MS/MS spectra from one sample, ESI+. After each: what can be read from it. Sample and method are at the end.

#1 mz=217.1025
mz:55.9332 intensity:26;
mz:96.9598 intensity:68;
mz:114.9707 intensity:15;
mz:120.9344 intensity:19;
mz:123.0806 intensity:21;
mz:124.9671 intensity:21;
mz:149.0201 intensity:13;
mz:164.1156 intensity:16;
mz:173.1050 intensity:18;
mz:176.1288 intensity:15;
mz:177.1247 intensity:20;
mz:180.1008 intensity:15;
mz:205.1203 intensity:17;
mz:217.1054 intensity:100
By mass alone: 123.0806 C8H11O+. RT 16.2 min.

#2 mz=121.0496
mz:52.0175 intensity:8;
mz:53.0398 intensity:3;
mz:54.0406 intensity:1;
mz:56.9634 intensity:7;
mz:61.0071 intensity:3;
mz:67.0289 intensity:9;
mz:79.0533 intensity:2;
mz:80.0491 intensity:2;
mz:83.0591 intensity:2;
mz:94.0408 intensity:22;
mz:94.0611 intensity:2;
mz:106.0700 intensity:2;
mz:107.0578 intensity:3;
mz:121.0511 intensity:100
[M+H]+ of C5H4N4; best candidate, uncertain: Purine, c1ncc2nc[nH]c2n1. RT 15.4 min.
Structure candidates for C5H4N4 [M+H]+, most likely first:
Purine, c1ncc2nc[nH]c2n1: 0.68
2,4,7,8-tetrazabicyclo[4.2.1]nona-1(8),2,4,6(9)-tetraene, C1=NC=Nc2cc1[nH]n2: 0.03
something else: 0.29
Peak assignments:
121.0511 C5H5N4+ precursor
94.0408 C4H4N3+ loss of HCN
67.0289 C3H3N2+ loss of C2H2N2
52.0175 C3H2N+ loss of C2H3N3

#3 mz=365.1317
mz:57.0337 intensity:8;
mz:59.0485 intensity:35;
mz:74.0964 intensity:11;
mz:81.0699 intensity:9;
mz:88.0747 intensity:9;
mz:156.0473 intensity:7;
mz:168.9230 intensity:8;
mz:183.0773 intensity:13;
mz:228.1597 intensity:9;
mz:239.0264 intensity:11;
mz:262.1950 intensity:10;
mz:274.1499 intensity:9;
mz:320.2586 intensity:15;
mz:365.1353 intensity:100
Tentative composition C20H22NaO5+. This scan alone may not settle the call. RT 16.2 min.

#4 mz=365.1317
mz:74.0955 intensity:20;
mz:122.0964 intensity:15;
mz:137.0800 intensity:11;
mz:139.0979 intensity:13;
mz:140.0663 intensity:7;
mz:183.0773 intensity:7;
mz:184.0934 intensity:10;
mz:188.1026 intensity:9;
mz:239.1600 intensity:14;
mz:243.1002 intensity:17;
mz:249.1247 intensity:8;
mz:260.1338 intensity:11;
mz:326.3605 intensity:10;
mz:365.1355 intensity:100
By mass alone: 139.0979 C6H11N4+, 122.0964 C8H12N+. RT 15.6 min.

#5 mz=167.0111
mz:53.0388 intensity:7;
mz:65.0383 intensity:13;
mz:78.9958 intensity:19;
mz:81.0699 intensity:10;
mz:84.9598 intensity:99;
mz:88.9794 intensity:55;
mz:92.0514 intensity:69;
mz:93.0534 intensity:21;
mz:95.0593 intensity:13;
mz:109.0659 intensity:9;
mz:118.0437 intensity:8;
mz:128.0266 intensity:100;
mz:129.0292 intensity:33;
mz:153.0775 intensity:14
By mass alone: 53.0388 C4H5+. RT 16.0 min.

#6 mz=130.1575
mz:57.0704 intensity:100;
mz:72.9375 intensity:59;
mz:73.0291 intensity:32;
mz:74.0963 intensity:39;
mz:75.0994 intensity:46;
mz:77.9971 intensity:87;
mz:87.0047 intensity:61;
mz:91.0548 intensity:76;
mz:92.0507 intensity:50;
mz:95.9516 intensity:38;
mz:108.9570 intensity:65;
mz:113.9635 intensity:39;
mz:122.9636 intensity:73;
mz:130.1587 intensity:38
Tentative composition C8H20N+. Much of the strong signal is not assigned to this ion. RT 16.5 min.

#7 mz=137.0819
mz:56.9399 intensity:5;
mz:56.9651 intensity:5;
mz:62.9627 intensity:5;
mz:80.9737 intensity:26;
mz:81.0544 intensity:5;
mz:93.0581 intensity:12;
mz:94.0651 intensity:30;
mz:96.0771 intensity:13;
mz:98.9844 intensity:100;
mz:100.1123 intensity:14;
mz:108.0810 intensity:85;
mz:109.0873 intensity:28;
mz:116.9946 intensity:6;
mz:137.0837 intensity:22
By mass alone: 108.0810 C7H10N+, 94.0651 C6H8N+. RT 16.4 min.

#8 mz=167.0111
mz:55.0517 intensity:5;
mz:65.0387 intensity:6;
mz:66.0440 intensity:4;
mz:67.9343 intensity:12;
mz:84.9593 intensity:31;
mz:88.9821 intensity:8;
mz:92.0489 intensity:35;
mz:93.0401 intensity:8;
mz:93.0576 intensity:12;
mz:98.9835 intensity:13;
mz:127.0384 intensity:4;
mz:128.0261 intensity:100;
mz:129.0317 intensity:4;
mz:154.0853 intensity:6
By mass alone: 92.0489 C6H6N+. RT 16.7 min.

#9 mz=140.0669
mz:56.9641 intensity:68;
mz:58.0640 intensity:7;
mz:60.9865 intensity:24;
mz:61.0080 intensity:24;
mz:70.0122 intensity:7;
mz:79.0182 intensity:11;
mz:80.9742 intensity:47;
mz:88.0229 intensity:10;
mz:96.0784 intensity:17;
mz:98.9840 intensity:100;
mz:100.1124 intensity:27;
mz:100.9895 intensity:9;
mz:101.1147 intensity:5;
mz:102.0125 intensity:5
Precursor loses CO2 to 96.0784. RT 15.9 min.

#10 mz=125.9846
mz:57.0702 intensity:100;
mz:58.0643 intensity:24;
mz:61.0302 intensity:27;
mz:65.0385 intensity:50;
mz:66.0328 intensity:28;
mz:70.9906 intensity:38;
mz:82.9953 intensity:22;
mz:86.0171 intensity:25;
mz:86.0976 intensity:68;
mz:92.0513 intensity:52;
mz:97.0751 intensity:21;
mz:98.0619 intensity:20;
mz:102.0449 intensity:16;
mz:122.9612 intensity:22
No confident match or formula. RT 15.3 min.

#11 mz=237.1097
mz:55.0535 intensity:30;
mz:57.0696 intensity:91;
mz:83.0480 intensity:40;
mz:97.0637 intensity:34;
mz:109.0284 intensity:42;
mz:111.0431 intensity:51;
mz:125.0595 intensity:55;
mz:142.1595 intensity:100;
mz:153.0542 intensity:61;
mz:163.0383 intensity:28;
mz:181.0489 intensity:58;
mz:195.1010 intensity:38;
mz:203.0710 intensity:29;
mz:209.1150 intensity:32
Composition C13H17O4+; not identified further. RT 16.7 min.
Structure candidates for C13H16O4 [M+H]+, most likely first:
COc1cc2c(cc1OC)C(=O)CC(C)(C)O2: 0.38
2-ethyl-5,7-dimethoxy-2,3-dihydrochromen-4-one, CCC1CC(=O)c2c(OC)cc(OC)cc2O1: 0.11
something else: 0.51
Peak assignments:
203.0710 C12H11O3+ loss of CH6O
195.1010 C11H15O3+ loss of C2H2O
181.0489 C9H9O4+ loss of C4H8
163.0383 C9H7O3+ loss of C4H10O
153.0542 C8H9O3+ loss of C5H8O
125.0595 C7H9O2+
111.0431 C6H7O2+
109.0284 C6H5O2+
57.0696 C4H9+
55.0535 C4H7+

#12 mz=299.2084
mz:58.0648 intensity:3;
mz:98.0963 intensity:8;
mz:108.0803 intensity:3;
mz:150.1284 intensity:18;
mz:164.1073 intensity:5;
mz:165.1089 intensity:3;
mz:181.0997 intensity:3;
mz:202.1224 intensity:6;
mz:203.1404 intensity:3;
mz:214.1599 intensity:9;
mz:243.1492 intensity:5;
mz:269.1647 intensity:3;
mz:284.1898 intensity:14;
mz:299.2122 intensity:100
Precursor loses C4H8 to 243.1492. By mass alone: 164.1073 C10H14NO+, 150.1284 C10H16N+, 108.0803 C7H10N+, 98.0963 C6H12N+, 58.0648 C3H8N+. Candidate ion formulas, none certain: C19H27N2O+ (69% of fragment height). RT 15.9 min.

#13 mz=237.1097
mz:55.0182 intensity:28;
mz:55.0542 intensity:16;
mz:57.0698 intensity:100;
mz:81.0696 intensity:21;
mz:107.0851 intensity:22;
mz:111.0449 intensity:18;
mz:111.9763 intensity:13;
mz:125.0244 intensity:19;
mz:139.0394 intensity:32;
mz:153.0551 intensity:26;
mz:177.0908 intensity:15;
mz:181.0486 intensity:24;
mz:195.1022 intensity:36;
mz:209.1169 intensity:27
Ion C13H17O4+, likely [M+H]+ of C13H16O4; structure open. RT 16.2 min.
Peak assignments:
209.1169 C12H17O3+ loss of CO
195.1022 C11H15O3+ loss of C2H2O
177.0908 C11H13O2+ loss of C2H4O2
153.0551 C8H9O3+ loss of C5H8O
139.0394 C7H7O3+ loss of C6H10O
125.0244 C6H5O3+
111.0449 C6H7O2+
107.0851 C8H11+
81.0696 C6H9+
57.0698 C4H9+
55.0542 C4H7+
55.0182 C3H3O+

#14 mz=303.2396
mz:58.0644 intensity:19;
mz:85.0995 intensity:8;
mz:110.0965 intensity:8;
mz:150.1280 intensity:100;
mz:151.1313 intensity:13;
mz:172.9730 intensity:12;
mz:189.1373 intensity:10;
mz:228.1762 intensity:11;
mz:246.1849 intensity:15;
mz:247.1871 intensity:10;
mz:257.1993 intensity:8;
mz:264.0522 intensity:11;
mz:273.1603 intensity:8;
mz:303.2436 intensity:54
Candidate ion formulas, none certain: C19H31N2O+ (39% of fragment height). If right, neutral C19H30N2O, [M+H]+. Under C19H31N2O+: fragment formulas: 246.1849 C16H24NO+, 150.1280 C10H16N+, 110.0965 C7H12N+, 58.0644 C3H8N+. RT 15.3 min.

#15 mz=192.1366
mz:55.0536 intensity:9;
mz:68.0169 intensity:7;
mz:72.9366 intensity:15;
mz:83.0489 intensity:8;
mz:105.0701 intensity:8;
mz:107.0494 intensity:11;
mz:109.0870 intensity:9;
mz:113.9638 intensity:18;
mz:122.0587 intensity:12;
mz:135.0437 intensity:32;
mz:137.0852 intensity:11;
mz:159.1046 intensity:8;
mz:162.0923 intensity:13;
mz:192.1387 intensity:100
Tentative composition C12H18NO+. RT 16.4 min.

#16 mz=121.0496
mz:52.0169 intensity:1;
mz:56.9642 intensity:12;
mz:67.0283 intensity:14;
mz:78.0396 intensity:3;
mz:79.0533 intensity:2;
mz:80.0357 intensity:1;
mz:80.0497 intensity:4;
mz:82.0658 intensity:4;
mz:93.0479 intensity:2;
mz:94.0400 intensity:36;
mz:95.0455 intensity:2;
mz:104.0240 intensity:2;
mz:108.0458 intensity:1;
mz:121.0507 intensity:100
Ion C5H5N4+, likely [M+H]+ of C5H4N4; structure open. This scan alone may not settle the call. RT 16.2 min.
Structure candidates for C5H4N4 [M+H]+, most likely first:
Purine, c1ncc2nc[nH]c2n1: 0.34
1H-pyrrolo[2,3-d]imidazol-5-imine, N=C1C=c2[nH]cnc2=N1: 0.05
2-(1H-azirin-2-yl)-1,3,5-triazine, C1=C(c2ncncn2)N1: 0.04
2,4,7,8-tetrazabicyclo[4.2.1]nona-1(8),2,4,6(9)-tetraene, C1=NC=Nc2cc1[nH]n2: 0.03
something else: 0.54
Peak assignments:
121.0507 C5H5N4+ precursor
94.0400 C4H4N3+ loss of HCN
67.0283 C3H3N2+ loss of C2H2N2

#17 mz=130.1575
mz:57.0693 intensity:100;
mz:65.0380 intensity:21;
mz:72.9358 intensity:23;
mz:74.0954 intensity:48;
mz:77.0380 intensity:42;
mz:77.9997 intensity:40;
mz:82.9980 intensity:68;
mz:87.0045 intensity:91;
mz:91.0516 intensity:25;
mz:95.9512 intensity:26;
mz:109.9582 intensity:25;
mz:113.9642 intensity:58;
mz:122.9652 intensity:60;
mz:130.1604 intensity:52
Tentative composition C8H20N+. Much of the strong signal is not assigned to this ion. RT 15.2 min.

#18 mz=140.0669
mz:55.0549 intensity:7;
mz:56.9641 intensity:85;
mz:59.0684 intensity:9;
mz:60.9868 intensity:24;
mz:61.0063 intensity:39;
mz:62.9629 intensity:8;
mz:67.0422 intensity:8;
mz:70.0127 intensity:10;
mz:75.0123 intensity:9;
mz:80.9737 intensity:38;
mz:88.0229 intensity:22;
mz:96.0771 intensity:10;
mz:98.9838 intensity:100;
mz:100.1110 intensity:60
Tentative composition C5H11NNaO2+. The call may need more than this one scan. Much of the strong signal is not assigned to this ion. RT 16.5 min.

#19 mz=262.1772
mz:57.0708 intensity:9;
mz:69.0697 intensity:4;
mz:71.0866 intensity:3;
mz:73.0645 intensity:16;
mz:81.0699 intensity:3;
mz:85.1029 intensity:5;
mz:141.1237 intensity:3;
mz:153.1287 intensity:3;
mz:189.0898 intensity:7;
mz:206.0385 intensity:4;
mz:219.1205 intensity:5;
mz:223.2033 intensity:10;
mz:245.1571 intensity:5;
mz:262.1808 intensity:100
Tentative composition C16H24NO2+. RT 15.8 min.

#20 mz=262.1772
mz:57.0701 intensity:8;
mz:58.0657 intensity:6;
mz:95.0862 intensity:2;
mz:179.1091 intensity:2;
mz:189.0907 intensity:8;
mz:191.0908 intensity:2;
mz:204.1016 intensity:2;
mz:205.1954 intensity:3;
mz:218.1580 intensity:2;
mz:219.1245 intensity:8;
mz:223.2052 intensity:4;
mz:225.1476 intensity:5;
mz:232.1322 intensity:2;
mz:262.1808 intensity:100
Ion C16H24NO2+, likely [M+H]+ of C16H23NO2; structure open. RT 15.4 min.
Peak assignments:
262.1808 C16H24NO2+ precursor
232.1322 C14H18NO2+ loss of C2H6
219.1245 C13H17NO2+•
204.1016 C12H14NO2+ loss of C4H10
189.0907 C12H13O2+ loss of C4H11N
95.0862 C7H11+
58.0657 C3H8N+
57.0701 C4H9+

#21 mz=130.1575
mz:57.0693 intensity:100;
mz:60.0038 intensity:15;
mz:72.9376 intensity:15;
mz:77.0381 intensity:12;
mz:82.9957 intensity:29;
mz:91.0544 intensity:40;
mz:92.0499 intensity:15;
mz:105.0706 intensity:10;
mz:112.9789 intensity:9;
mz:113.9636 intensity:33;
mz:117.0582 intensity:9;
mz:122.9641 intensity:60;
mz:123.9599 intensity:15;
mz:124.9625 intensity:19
Tentative composition C8H20N+. Much of the strong signal is not assigned to this ion. RT 16.1 min.

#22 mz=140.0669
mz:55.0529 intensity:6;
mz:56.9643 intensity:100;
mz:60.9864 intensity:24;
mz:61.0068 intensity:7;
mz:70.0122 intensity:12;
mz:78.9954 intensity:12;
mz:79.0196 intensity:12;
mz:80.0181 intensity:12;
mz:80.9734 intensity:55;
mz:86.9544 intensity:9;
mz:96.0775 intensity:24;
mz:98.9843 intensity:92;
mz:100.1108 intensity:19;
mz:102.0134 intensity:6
Tentative composition C5H11NNaO2+. The call may need more than this one scan. Much of the strong signal is not assigned to this ion. RT 15.3 min.

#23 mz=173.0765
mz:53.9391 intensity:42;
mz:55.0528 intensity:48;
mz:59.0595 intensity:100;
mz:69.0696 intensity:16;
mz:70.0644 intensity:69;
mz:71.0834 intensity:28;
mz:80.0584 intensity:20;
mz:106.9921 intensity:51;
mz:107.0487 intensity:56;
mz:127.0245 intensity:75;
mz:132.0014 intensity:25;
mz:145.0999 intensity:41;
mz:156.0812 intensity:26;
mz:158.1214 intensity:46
No annotation. RT 16.1 min.

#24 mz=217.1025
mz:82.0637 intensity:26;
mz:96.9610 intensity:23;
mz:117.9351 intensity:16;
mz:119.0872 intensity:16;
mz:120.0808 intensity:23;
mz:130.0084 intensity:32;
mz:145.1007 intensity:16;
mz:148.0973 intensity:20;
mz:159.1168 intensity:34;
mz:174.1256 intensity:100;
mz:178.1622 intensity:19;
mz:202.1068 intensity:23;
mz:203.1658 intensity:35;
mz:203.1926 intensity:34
By mass alone: 148.0973 C6H14NO3+, 145.1007 C11H13+. RT 15.2 min.

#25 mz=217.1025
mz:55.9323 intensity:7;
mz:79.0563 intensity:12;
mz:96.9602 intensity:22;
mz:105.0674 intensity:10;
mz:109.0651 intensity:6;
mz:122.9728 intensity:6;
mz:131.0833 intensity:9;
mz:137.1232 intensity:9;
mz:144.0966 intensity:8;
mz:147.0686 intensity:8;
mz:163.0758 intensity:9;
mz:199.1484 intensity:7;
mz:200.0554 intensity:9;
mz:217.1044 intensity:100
By mass alone: 109.0651 C7H9O+. RT 16.6 min.

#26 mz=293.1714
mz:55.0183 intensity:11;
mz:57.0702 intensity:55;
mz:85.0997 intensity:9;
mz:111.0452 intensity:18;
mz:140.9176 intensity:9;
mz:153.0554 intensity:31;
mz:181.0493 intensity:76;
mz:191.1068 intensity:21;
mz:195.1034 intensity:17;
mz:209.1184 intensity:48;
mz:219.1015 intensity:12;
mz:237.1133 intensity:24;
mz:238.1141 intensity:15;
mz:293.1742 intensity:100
Tentative composition C17H25O4+. This scan alone may not settle the call. RT 15.8 min.
Peak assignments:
293.1742 C17H25O4+ precursor
237.1133 C13H17O4+ loss of C4H8
219.1015 C13H15O3+ loss of C4H10O
209.1184 C12H17O3+ loss of C5H8O
191.1068 C12H15O2+
181.0493 C9H9O4+
153.0554 C8H9O3+
57.0702 C4H9+
55.0183 C3H3O+

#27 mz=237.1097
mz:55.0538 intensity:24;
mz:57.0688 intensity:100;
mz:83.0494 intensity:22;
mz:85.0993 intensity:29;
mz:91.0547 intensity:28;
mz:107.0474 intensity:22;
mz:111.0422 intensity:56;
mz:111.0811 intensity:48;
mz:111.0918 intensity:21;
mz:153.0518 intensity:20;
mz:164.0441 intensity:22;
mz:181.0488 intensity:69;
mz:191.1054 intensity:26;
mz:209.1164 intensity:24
Ion C13H17O4+, likely [M+H]+ of C13H16O4; structure open. RT 15.5 min.

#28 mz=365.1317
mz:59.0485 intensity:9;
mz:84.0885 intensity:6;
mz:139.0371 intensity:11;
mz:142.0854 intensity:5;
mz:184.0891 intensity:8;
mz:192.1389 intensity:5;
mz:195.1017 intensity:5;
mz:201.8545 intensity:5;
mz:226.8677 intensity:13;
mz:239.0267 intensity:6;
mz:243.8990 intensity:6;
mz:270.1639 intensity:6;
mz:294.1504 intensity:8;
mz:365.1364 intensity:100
By mass alone: 59.0485 C3H7O+. RT 16.7 min.

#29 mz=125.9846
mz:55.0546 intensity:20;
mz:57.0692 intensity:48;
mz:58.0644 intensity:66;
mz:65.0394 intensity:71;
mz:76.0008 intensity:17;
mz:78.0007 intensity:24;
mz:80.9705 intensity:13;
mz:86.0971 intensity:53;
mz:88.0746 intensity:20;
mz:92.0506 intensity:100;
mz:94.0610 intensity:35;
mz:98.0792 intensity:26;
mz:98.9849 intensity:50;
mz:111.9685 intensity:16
No annotation. RT 16.0 min.

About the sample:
Sample origin: Streptomyces sp.
Preparation in this study: Extracts of broth and mycelium from cultures in medium A and GYM, some with XAD resin; Agilent 6550 Q-TOF LC-MS; data converted to mzXML.
Study design: An endophytic Streptomyces strain from Citrus was cultured in two media and analysed by LC-MS for molecular networking. Culture broth (Meio) and mycelium (Micelio) extracts, some with XAD resin, were compared.
This injection: material: mycelium; strain: CBMAI 2043; medium: GYM
Project: Endophytic Streptomyces sp. CBMAI 2043
Tags: Streptomyces, endophytic, Citrus
Accession: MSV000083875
